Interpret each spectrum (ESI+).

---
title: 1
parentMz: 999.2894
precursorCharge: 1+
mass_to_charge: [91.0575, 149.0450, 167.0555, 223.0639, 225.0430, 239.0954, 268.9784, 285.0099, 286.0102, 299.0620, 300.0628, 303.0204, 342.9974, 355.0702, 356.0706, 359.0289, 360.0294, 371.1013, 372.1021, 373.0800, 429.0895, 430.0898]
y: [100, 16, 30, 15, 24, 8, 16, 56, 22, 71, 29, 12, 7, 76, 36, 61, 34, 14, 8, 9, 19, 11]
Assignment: Likely siloxane background ion. RT 11.3 min.

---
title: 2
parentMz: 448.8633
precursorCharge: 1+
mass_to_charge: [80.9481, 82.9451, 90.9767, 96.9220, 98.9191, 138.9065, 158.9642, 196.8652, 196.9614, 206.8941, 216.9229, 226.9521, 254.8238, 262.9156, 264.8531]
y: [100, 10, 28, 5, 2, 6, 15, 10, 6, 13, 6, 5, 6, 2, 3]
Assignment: Likely inorganic or metal-containing ion. RT 0.6 min.

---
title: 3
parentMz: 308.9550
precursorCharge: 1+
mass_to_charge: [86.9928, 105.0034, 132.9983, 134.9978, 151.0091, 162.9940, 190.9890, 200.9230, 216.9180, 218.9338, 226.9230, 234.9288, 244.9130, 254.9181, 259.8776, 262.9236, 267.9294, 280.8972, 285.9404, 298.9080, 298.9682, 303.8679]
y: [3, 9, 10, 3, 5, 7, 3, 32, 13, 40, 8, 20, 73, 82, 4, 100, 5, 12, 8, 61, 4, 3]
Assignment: Likely inorganic or metal-containing ion. RT 0.6 min.

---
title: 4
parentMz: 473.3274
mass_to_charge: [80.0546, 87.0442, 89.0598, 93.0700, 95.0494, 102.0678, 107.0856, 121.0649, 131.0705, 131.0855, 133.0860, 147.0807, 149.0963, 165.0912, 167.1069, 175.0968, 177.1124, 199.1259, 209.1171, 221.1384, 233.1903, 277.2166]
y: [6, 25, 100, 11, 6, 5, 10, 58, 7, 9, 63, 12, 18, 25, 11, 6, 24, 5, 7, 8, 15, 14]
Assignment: Fragments with one fitting formula: 165.0912 C10H13O2+, 133.0860 C6H13O3+, 121.0649 C8H9O+, 89.0598 C4H9O2+, 87.0442 C4H7O2+. Often a marker: 133.0860 (polyethylene glycol unit), 89.0598 (polyethylene glycol unit); isomers are possible. RT 10.3 min.

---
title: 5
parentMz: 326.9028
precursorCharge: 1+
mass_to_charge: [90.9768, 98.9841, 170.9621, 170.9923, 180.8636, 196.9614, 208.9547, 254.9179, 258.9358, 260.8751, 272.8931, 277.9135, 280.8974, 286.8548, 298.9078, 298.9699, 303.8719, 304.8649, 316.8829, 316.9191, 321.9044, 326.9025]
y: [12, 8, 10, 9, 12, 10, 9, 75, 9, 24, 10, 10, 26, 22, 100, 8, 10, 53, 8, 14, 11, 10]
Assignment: Losses from the precursor: CO to 298.9078, CH2O2 to 280.8974. RT 0.6 min.

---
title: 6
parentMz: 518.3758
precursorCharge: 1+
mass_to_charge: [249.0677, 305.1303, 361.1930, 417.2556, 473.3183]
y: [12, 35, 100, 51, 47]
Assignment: Losses from the precursor: C2H7N to 473.3183. Ranked ion formulas (unconfirmed): C31H53NO3P+ (score 0.36, explains 100%). RT 12.0 min.

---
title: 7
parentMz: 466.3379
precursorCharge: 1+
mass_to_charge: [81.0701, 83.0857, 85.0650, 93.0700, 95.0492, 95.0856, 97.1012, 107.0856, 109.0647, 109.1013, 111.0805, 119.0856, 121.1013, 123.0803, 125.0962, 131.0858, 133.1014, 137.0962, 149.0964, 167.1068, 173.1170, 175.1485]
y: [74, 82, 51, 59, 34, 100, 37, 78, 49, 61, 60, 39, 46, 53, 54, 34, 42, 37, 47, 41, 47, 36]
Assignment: Best ion formula, uncertain: C23H48NO8+. This ion alone may not settle the call. RT 10.3 min.

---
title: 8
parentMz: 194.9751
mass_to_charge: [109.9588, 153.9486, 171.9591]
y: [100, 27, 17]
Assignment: Likely inorganic or metal-containing ion. RT 0.6 min.

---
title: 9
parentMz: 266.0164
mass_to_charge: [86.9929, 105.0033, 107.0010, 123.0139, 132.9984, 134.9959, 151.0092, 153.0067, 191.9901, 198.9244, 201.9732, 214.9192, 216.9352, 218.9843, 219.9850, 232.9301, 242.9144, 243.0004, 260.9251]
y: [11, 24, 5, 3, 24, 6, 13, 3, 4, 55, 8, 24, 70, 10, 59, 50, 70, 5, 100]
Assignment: Likely inorganic or metal-containing ion. RT 0.6 min.

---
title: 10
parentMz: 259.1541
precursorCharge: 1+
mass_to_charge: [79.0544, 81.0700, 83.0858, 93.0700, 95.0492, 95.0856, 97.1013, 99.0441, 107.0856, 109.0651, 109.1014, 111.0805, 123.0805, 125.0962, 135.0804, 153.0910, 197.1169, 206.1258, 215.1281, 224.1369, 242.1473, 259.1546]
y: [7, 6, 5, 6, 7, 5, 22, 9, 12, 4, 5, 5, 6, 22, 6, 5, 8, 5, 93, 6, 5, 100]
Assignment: Losses from the precursor: C6H10O5 to 97.1013. Assigned ions: 215.1281 C11H19O4+, 125.0962 C8H13O+, 97.1013 C7H13+. [M+H]+ of C13H22O5; a weak lead is 1,4,7-trioxacyclohexadecane-8,16-dione, O=C1CCCCCCCC(=O)OCCOCCO1 or something close to it. RT 5.9 min.
Possible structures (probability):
- 48% 1,4,7-trioxacyclohexadecane-8,16-dione, O=C1CCCCCCCC(=O)OCCOCCO1 as [M+H]+
- 5% 9-[2-(2-hydroxyethoxy)ethoxy]-9-oxononanoic acid, O=C(O)CCCCCCCC(=O)OCCOCCO as [M+H-H2O]+
- 4% bis(2-hydroxyethyl) nonanedioate, O=C(CCCCCCCC(=O)OCCO)OCCO as [M+H-H2O]+
- 43% none of these

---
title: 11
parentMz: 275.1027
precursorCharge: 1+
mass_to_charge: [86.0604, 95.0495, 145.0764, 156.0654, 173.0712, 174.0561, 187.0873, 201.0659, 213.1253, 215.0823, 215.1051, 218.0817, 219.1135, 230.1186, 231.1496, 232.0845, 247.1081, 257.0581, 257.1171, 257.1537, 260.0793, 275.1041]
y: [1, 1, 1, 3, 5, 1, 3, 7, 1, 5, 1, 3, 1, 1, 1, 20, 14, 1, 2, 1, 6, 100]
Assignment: Losses from the precursor: CO to 247.1081, C2H4O2 to 215.0823. Fragment formulas: 247.1081 C13H15N2O3+, 215.0823 C12H11N2O2+, 201.0659 C11H9N2O2+, 187.0873 C11H11N2O+, 173.0712 C10H9N2O+, 156.0654 C7H10NO3+. Likely formula C14H14N2O4 ([M+H]+, ion C14H15N2O4+). RT 1.0 min.

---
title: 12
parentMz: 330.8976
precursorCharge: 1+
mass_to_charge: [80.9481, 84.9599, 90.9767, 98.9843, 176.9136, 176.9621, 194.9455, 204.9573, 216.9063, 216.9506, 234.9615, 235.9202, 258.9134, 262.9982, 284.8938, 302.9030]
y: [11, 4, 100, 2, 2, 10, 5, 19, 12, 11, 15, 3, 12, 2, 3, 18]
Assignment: Likely inorganic or metal-containing ion. RT 0.6 min.

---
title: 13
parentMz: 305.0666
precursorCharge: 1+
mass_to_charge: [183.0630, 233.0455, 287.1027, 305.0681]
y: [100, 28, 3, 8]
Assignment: Likely formula C10H18O7S ([M+Na]+, ion C10H18NaO7S+). This ion alone may not settle the call. RT 1.7 min.

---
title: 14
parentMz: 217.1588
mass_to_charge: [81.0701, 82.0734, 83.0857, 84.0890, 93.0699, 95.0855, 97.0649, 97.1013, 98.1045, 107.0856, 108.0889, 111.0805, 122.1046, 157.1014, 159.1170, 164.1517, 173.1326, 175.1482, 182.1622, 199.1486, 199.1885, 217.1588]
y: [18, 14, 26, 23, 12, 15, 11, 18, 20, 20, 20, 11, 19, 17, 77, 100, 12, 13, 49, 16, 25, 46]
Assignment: Losses from the precursor: H2O to 199.1486, C2H2O to 175.1482. Ion formula C15H21O+; adduct and structure open. RT 6.8 min.

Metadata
Source given for the study: environmental samples
Mass spectrometer: Q Exactive
Study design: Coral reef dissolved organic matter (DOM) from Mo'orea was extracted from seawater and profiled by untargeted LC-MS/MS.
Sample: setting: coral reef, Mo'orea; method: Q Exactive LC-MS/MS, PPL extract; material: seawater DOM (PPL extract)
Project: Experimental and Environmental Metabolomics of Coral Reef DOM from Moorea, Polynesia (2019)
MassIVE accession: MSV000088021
